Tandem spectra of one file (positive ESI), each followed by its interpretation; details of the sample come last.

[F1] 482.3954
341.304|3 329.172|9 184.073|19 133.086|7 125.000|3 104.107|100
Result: By mass alone: 133.086 C6H13O3+, 104.107 C5H14NO+. Often a marker: 104.107 (choline); isomers are possible. Formula candidates: C27H52N3O4+, score 0.18. Observed at 1551 s.

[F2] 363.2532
340.321|5 322.851|10 313.287|7 307.110|9 263.230|5 251.048|5 180.024|5 153.159|5 149.023|100 [C8H5O3+] 123.116|10 [C9H15+] 109.102|8 [C8H13+]
Result: Ion formula probably C22H35O4+. This scan alone may not settle the call. Observed at 1623 s.

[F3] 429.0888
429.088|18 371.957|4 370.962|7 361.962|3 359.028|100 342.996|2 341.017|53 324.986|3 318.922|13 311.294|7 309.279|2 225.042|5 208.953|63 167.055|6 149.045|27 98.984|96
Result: Likely siloxane background ion. Observed at 1529 s.

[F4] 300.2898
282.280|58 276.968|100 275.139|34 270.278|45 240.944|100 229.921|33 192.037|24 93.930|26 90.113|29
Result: Likely formula C18H37NO2 ([M+H]+, ion C18H38NO2+). Observed at 1576 s.

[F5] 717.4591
191.143|100 [C13H19O+] 184.073|18 [C9H12O4+•] 163.148|4 [C12H19+] 149.096|6 [C10H13O+] 135.080|15 [C9H11O+]
Result: Tentatively Antioxidant TH-1790, Cc1cc(C(C)(C)C)c(O)c(C)c1Cn1c(=O)n(Cc2c(C)cc(C(C)(C)C)c(O)c2C)c(=O)n(Cc2c(C)cc(C(C)(C)C)c(O)c2C)c1=O (C42H57N3O6, [M+NH4]+). Observed at 1635 s.
Candidates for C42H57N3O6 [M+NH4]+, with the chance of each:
  Antioxidant TH-1790, Cc1cc(C(C)(C)C)c(O)c(C)c1Cn1c(=O)n(Cc2c(C)cc(C(C)(C)C)c(O)c2C)c(=O)n(Cc2c(C)cc(C(C)(C)C)c(O)c2C)c1=O: 55%
  none of these: 45%

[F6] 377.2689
359.208|11 344.396|9 241.095|10 214.984|10 211.067|9 195.121|13 149.023|100 [C8H5O3+]
Result: Ion formula probably C23H37O4+. Class: Benzene and substituted derivatives. Observed at 1604 s.
Candidates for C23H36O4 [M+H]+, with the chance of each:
  2-O-decyl 1-O-pentyl benzene-1,2-dicarboxylate, CCCCCCCCCCOC(=O)c1ccccc1C(=O)OCCCCC: 11%
  2-(3,12-dimethyltridecan-4-yloxycarbonyl)benzoic acid, CCC(C)C(CCCCCCCC(C)C)OC(=O)c1ccccc1C(=O)O: 6%
  2-(2-methyltetradecan-5-yloxycarbonyl)benzoic acid, CCCCCCCCCC(CCC(C)C)OC(=O)c1ccccc1C(=O)O: 5%
  1-O-hexyl 2-O-nonyl benzene-1,2-dicarboxylate, CCCCCCCCCOC(=O)c1ccccc1C(=O)OCCCCCC: 4%
  2-(2,12-dimethyltridecan-4-yloxycarbonyl)benzoic acid, CC(C)CCCCCCCC(CC(C)C)OC(=O)c1ccccc1C(=O)O: 4%
  none of these: 70%

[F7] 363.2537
322.851|4 292.999|3 271.795|3 251.126|5 244.302|2 225.928|2 160.964|2 149.023|100 [C8H5O3+]
Result: [M+H]+ of C22H34O4; probably Diheptyl phthalate, CCCCCCCOC(=O)c1ccccc1C(=O)OCCCCCCC or a near isomer. Class: Benzene and substituted derivatives. Observed at 1559 s.
Candidates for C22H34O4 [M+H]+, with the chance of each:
  Diheptyl phthalate, CCCCCCCOC(=O)c1ccccc1C(=O)OCCCCCCC: 30%
  Diisoheptyl phthalate, CC(C)CCCCOC(=O)c1ccccc1C(=O)OCCCCC(C)C: 7%
  CCCCCCOC(=O)c1ccccc1C(=O)OC(C)CCCC(C)C: 3%
  none of these: 60%

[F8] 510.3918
510.391|39 [C26H57NO6P+ precursor] 369.336|2 184.073|17 [C5H15NO4P+] 125.000|3 104.107|100 [C5H14NO+]
Result: Probably LPC O-18:0, C26H56NO6P, as [M+H]+. Observed at 1651 s.

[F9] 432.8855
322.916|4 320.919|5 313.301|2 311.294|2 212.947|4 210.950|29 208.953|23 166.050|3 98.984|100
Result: Likely inorganic or metal-containing ion. Observed at 1567 s.

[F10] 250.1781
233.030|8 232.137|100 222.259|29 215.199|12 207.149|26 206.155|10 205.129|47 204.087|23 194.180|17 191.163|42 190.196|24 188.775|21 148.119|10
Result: Ion formula C13H25NNaO2+; adduct and structure open. This ion alone may not settle the call. Some main peaks are unassigned, so the spectrum may be mixed. Observed at 1551 s.

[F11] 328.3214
328.321|100 [C20H42NO2+ precursor] 311.294|40 [C20H39O2+ (loss of NH3)] 310.310|10 [C20H40NO+ (loss of H2O)] 267.267|3 [C18H35O+ (loss of C2H7NO)] 249.260|1 216.073|3 215.069|2 137.133|1 123.117|2 [C9H15+] 111.117|1 109.101|2 [C8H13+] 98.984|1 97.101|2 [C7H13+] 95.086|4 [C7H11+]
Result: [M+H]+ of C20H41NO2; probably NAE 18:0, CCCCCCCCCCCCCCCCCC(=O)NCCO or a near isomer. Class: Organonitrogen compounds. Observed at 1563 s.
Candidates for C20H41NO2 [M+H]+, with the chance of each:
  NAE 18:0, CCCCCCCCCCCCCCCCCC(=O)NCCO: 70%
  none of these: 30%

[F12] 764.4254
764.424|100 [C44H59N3NaO7+ precursor] 749.396|1 736.429|7 [C43H59N3NaO6+ (loss of CO)] 666.461|1 546.257|39 [C29H37N3NaO6+] 518.262|2 [C28H37N3NaO5+] 328.090|14 [C14H15N3NaO5+] 327.167|2 [C17H24N2NaO3+] 300.095|2 [C13H15N3NaO4+] 285.085|7 [C13H14N2NaO4+] 242.079|3 [C12H13NNaO3+] 241.156|1 219.174|11 [C15H23O+] 216.099|1 185.076|1 184.073|7 [C10H11NNaO+] 128.107|16 [C7H14NO+]
Result: Ion formula probably C44H59N3NaO7+. Observed at 1534 s.

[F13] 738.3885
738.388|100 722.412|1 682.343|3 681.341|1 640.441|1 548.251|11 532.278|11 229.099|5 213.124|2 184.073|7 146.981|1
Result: Formula candidates: C45H53N3NaO5+, score 0.09. Observed at 1642 s.

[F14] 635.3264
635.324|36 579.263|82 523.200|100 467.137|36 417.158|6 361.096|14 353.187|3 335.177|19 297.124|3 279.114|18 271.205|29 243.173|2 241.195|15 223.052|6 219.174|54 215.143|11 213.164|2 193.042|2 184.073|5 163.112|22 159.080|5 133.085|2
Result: Precursor loses C4H8 to 579.263. By mass alone: 163.112 C11H15O+. Observed at 1603 s.

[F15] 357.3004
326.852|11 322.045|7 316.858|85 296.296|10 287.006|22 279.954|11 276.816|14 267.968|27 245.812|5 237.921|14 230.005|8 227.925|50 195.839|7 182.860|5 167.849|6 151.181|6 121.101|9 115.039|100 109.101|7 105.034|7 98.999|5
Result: Ion formula probably C21H41O4+. Some main peaks are unassigned, so the spectrum may be mixed. Observed at 1566 s.

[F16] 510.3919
510.391|41 [C26H57NO6P+ precursor] 184.073|17 [C5H15NO4P+] 125.000|3 104.107|100 [C5H14NO+]
Result: Probably LPC O-18:0, C26H56NO6P, as [M+H]+. Observed at 1588 s.

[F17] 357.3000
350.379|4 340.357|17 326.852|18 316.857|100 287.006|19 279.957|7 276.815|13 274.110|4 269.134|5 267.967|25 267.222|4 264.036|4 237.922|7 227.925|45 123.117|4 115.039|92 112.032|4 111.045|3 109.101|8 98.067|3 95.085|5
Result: Ion formula probably C21H41O4+. Some main peaks are unassigned, so the spectrum may be mixed. Observed at 1638 s.

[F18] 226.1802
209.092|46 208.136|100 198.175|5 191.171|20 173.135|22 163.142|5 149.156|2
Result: Ion formula C13H24NO2+; adduct and structure open. This scan alone may not settle the call. Some main peaks are unassigned, so the spectrum may be mixed. Observed at 1543 s.

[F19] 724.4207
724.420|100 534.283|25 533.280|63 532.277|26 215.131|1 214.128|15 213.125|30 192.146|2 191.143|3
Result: Ion formula probably C42H57N3NaO6+. What was isolated is the M+2 isotope of that ion. Observed at 1650 s.

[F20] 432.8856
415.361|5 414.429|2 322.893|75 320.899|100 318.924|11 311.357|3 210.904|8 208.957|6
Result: Likely inorganic or metal-containing ion. Observed at 1656 s.

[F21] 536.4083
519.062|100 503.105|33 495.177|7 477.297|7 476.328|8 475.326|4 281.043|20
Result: Ion formula C28H59NO6P+; adduct and structure open. This scan alone may not settle the call. Some main peaks are unassigned, so the spectrum may be mixed. Observed at 1536 s.

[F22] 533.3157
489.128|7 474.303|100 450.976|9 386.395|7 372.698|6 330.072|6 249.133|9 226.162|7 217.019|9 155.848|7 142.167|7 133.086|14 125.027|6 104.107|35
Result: By mass alone: 133.086 C6H13O3+, 104.107 C5H14NO+. Often a marker: 104.107 (choline); isomers are possible. Observed at 1608 s.

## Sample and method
Source: Homo sapiens
MS platform: LTQ Orbitrap Velos
Preparation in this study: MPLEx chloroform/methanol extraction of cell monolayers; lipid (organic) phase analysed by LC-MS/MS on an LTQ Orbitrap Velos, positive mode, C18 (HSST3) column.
Treatment: mock infection
Material: cultured lung cells, lipid extract
Extract: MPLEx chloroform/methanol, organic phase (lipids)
Strain: Calu-3
Method: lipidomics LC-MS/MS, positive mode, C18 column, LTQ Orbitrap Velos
Time: 7 h
Data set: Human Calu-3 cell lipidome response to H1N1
